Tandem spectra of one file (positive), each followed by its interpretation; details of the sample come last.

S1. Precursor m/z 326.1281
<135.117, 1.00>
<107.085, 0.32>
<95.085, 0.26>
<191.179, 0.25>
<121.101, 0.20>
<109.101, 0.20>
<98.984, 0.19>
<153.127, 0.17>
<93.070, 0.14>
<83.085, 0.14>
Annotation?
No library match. Formula: undetermined. Eluted at 13.5 min.

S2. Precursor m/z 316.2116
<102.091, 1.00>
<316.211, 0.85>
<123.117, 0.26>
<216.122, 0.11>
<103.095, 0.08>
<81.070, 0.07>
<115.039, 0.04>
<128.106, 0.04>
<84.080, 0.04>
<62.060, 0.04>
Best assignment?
C16H30NO5+; most likely C16H29NO5 as [M+H]+. No structure assigned. Confidence 0.89. Eluted at 6.0 min.
Possible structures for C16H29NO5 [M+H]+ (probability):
- COC(=O)CCC(=O)OCCN1C(C)(C)CC(O)CC1(C)C, p=0.11
- CC1(C)CC(OC(=O)CCCC(=O)O)CC(C)(C)N1CCO (in silico), p=0.03
- COC(=O)CCC(=O)OC1CC(C)(C)N(CCO)C(C)(C)C1 (in silico), p=0.03
- something else, p=0.83
Assigned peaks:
- 81.070 C6H9+
- 102.091 C5H12NO+
- 115.039 C5H7O3+
- 123.117 C9H15+
- 128.106 C7H14NO+
- 216.122 C10H18NO4+
- 316.211 C16H30NO5+ precursor

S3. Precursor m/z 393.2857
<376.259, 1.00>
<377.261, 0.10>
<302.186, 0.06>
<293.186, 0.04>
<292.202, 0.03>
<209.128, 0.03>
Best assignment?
[M+NH4]+ of C21H33N3O3; best candidate, uncertain: CC(C)(C)C(=O)Nc1cc(NC(=O)C(C)(C)C)cc(NC(=O)C(C)(C)C)c1. Confidence 0.66. Eluted at 12.4 min.
Possible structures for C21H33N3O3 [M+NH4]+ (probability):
- CC(C)(C)C(=O)Nc1cc(NC(=O)C(C)(C)C)cc(NC(=O)C(C)(C)C)c1, p=0.66
- N-[3,5-bis(2-methylbutanoylamino)phenyl]-2-methylbutanamide, CCC(C)C(=O)Nc1cc(NC(=O)C(C)CC)cc(NC(=O)C(C)CC)c1, p=0.05
- something else, p=0.29
Assigned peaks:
- 293.186 C16H25N2O3+
- 376.259 C21H34N3O3+ (NH3 lost)

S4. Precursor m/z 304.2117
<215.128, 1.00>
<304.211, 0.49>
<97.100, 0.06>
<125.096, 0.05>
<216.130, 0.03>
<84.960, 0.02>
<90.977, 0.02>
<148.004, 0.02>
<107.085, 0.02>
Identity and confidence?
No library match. Formula candidates: C15H30NO5+, score 0.42. Eluted at 6.6 min.

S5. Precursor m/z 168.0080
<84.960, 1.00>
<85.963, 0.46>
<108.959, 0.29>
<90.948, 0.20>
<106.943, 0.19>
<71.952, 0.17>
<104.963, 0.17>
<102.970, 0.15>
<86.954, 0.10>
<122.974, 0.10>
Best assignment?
Reads as inorganic or metal-containing ion. Confidence 0.80. Eluted at 6.4 min.

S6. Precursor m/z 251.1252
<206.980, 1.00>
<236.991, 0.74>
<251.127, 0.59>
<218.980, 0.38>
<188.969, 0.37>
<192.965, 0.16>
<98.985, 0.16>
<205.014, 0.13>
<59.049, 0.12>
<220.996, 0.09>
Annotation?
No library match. Formula: undetermined. Eluted at 8.6 min.

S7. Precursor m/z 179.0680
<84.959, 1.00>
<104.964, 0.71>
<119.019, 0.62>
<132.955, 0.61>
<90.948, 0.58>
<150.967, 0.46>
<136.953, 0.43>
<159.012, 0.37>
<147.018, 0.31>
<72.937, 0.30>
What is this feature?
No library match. Formula: undetermined. Eluted at 6.0 min.

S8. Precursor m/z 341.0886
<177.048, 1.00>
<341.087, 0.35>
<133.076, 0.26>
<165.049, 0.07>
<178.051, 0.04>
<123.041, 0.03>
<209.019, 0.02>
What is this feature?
C17H17N4S2+; most likely C17H16N4S2 as [M+H]+. No structure assigned. Confidence 0.87. Eluted at 11.1 min.
Possible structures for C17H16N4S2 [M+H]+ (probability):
- Cc1ccc2nc(SCSc3nc4ccc(C)cc4[nH]3)[nH]c2c1 (in silico), p=0.14
- Cn1c(SCSc2nc3ccccc3n2C)nc2ccccc21, p=0.08
- something else, p=0.78
Assigned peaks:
- 133.076 C8H9N2+
- 177.048 C9H9N2S+
- 341.087 C17H17N4S2+ precursor

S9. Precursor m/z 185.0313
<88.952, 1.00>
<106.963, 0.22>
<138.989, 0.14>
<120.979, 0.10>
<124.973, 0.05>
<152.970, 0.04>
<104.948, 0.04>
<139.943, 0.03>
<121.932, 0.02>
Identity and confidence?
Reads as inorganic or metal-containing ion. Confidence 0.80. Eluted at 13.7 min.

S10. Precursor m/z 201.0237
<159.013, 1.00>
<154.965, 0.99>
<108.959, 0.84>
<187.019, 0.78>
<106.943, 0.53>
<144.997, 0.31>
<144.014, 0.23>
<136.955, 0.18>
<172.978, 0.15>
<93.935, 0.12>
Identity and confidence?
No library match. Formula: undetermined. Precursor loses C2H2O to 159.013. Eluted at 8.5 min.

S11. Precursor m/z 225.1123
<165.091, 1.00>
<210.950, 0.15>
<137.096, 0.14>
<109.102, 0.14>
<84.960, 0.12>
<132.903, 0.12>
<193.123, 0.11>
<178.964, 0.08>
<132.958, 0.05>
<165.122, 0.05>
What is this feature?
C12H17O4+; most likely C12H16O4 as [M+H]+. No structure assigned. Confidence 0.72. Eluted at 9.9 min.
Possible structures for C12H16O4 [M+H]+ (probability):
- CC(=O)OC1CC2C(=O)C(=O)C1(C)C2(C)C, p=0.28
- something else, p=0.72
Assigned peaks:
- 109.102 C8H13+
- 137.096 C9H13O+ (C3H4O3 lost)
- 165.091 C10H13O2+ (C2H4O2 lost)

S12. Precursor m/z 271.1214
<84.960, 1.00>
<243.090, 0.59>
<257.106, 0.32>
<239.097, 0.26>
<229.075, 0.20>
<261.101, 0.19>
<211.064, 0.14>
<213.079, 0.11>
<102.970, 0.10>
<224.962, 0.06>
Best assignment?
Reads as calcium adduct ion (CaC12H23O4+). Confidence 0.57. Eluted at 10.9 min.

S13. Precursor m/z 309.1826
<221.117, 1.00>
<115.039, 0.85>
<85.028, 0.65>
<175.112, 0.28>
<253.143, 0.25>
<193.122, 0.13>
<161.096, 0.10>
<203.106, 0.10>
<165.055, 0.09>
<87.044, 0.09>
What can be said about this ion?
Ion formula probably C16H30KO3+. Another ion of the same compound would help confirm this. Eluted at 13.6 min.

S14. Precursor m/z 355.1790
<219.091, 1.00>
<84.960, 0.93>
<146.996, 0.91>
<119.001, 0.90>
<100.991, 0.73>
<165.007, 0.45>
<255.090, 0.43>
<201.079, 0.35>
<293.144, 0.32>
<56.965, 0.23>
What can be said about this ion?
Reads as calcium adduct ion (CaC17H31O5+). Confidence 0.57. Eluted at 13.6 min.

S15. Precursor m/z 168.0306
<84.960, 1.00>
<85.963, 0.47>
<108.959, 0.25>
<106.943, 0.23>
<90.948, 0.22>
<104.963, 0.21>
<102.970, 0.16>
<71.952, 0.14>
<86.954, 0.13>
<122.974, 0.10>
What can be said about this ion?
Reads as inorganic or metal-containing ion. Confidence 0.80. Eluted at 5.9 min.

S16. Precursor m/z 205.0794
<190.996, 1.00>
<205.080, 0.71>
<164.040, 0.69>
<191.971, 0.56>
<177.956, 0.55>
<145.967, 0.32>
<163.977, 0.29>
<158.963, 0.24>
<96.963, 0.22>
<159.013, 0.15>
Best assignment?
Ion formula probably C11H13N2S+. This spectrum alone may not be enough to confirm it. Much of the strong signal is not assigned to this ion. Eluted at 9.3 min.

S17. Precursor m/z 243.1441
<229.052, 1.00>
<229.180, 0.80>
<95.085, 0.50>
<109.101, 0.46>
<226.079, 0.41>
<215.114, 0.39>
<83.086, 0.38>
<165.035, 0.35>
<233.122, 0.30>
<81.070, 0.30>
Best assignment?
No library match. Formula: undetermined. Precursor loses C2H4 to 215.114. Eluted at 12.6 min.

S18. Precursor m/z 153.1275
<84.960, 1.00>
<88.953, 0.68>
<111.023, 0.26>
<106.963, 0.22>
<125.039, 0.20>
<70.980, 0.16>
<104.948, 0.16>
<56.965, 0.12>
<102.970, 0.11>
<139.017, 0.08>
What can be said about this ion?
Ion formula C10H17O+; adduct and structure open. This scan alone may not settle the call. Much of the strong signal is not assigned to this ion. Eluted at 9.8 min.

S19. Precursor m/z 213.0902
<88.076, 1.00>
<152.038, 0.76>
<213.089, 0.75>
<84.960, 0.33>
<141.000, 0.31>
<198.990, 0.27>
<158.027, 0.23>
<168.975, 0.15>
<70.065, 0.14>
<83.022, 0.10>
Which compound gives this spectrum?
[M+H]+ of C6H16N2O4S; a weak lead is 2-[2-(2-hydroxyethylamino)ethylamino]ethanesulfonic acid, O=S(=O)(O)CCNCCNCCO or something close to it. Confidence 0.51. Eluted at 5.0 min.
Possible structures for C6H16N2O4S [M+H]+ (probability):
- 2-[2-(2-hydroxyethylamino)ethylamino]ethanesulfonic acid, O=S(=O)(O)CCNCCNCCO, p=0.36
- something else, p=0.64
Assigned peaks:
- 70.065 C4H8N+
- 88.076 C4H10NO+
- 152.038 C4H10NO3S+ (C2H7NO lost)
- 213.089 C6H17N2O4S+ precursor

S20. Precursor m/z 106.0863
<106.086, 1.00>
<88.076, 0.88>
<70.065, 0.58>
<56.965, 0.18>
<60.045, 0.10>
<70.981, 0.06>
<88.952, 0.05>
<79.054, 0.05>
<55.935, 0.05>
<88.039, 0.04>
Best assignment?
[M+H]+ of C4H11NO2, probably Diethanolamine, OCCNCCO. Class: Organonitrogen compounds. Confidence 0.90. Eluted at 6.1 min.
Possible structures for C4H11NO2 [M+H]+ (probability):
- Diethanolamine, OCCNCCO, p=0.90
- something else, p=0.10
Assigned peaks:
- 60.045 C2H6NO+ (C2H6O lost)
- 70.065 C4H8N+ (2 H2O lost)
- 88.076 C4H10NO+ (H2O lost)
- 106.086 C4H12NO2+ precursor

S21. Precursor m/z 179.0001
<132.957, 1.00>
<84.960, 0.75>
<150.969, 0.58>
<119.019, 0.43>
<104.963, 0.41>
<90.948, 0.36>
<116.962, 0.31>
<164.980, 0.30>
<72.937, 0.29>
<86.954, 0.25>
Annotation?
Reads as inorganic or metal-containing ion. Confidence 0.80. Eluted at 12.1 min.

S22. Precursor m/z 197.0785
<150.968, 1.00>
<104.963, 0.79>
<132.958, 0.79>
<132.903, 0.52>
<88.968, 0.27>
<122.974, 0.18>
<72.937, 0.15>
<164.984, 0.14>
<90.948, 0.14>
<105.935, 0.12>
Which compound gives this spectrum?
Reads as inorganic or metal-containing ion. Confidence 0.80. Eluted at 12.9 min.

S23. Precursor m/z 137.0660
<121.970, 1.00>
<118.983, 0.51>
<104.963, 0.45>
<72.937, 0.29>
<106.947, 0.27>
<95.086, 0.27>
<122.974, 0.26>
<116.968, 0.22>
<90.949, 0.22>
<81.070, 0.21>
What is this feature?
Reads as inorganic or metal-containing ion. Confidence 0.80. Eluted at 13.8 min.

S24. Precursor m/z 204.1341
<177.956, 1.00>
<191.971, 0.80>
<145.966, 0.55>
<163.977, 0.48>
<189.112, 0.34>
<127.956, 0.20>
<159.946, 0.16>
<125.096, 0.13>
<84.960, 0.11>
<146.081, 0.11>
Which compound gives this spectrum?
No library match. Formula: undetermined. Eluted at 9.0 min.

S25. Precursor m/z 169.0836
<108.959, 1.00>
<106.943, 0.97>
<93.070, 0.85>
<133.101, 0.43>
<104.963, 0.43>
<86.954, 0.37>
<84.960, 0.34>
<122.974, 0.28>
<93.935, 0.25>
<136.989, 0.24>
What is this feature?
Reads as inorganic or metal-containing ion. Confidence 0.80. Eluted at 8.9 min.

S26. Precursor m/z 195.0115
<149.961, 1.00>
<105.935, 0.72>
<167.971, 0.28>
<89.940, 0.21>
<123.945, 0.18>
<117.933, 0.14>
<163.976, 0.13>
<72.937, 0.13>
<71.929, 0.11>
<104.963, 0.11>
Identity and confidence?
Reads as inorganic or metal-containing ion. Confidence 0.80. Eluted at 7.3 min.

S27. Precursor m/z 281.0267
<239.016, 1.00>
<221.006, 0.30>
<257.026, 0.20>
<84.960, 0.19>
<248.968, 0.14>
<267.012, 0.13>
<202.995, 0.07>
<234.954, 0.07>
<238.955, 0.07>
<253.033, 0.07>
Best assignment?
[M+Na]+ of C10H10O8; a weak lead is Aceglatone, CC(=O)OC1C(=O)OC2C(OC(C)=O)C(=O)OC12 or something close to it. Confidence 0.51. Eluted at 7.7 min.
Possible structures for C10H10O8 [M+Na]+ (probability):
- Aceglatone, CC(=O)OC1C(=O)OC2C(OC(C)=O)C(=O)OC12, p=0.42
- CC(=O)OC(=O)CC(=O)C(=O)CC(=O)OC(C)=O (in silico), p=0.03
- something else, p=0.55
Assigned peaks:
- 221.006 C8H6NaO6+ (C2H4O2 lost)
- 239.016 C8H8NaO7+ (C2H2O lost)
- 267.012 C9H8NaO8+ (CH2 lost)

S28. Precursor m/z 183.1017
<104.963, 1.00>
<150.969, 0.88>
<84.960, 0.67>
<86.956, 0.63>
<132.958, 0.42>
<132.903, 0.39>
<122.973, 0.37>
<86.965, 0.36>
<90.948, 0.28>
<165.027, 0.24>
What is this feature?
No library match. Formula: undetermined. Eluted at 7.7 min.

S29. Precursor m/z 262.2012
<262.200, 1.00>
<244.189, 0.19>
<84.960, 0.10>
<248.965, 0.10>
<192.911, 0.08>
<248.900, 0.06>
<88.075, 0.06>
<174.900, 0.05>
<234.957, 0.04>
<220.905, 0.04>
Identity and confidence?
Ion formula probably C13H28NO4+. Eluted at 5.7 min.

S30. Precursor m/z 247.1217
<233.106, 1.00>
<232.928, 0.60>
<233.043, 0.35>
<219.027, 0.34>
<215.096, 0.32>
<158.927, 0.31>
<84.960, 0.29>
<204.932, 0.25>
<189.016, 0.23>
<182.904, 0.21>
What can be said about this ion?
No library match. Formula: undetermined. Precursor loses CH4O to 215.096. Eluted at 13.2 min.

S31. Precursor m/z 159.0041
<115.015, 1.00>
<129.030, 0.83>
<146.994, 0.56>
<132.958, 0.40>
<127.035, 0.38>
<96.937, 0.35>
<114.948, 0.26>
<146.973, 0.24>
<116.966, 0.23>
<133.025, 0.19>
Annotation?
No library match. Formula: undetermined. Precursor loses CO2 to 115.015. Eluted at 7.0 min.

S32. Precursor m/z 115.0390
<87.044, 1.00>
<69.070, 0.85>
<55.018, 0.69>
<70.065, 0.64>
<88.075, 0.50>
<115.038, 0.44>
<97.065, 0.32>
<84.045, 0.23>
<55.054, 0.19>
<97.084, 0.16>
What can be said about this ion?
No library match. Formula: undetermined. Precursor loses CO to 87.044, C2H4O2 to 55.018. Eluted at 5.9 min.

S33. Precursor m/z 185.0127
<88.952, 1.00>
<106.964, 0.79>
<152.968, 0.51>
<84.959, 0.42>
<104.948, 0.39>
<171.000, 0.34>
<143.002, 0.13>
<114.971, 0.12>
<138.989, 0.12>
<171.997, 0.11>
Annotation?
Reads as inorganic or metal-containing ion. Confidence 0.80. Eluted at 4.6 min.

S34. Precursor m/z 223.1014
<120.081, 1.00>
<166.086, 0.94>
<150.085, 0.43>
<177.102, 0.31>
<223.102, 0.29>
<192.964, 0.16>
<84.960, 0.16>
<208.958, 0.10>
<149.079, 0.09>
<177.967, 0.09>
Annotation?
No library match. Formula: undetermined. Eluted at 4.4 min.

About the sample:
Organism listed for the study: Mus musculus
Acquired on: Q Exactive HF
Title: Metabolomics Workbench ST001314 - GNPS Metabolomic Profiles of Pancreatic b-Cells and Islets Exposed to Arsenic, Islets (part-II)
